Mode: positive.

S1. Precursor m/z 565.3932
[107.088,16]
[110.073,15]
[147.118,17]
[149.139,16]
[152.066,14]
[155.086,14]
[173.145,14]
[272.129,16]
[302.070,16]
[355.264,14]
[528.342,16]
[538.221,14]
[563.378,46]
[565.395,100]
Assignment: Small ions: 155.086 C12H11+, 149.139 C5H17N4O+. Retention time: 4.4 min.

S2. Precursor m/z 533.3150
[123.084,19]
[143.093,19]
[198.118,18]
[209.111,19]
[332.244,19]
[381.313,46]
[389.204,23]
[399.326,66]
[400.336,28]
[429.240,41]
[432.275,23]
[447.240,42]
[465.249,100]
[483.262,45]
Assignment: Best ion formula, uncertain: C27H49O8S+. This scan alone may not settle the call. Retention time: 5.3 min.

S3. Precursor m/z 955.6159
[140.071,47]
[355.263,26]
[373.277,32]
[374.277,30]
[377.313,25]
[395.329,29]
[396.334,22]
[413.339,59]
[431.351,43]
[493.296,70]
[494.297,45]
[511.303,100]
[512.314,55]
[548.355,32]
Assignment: Small ions: 140.071 C7H10NO2+. Retention time: 5.6 min.

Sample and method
Source: Mus musculus
Instrument: maXis
Genotype: specific pathogen free
Extract: ethanol-water (9:1)
Method: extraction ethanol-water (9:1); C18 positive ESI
Sex: female
Health: healthy
Study: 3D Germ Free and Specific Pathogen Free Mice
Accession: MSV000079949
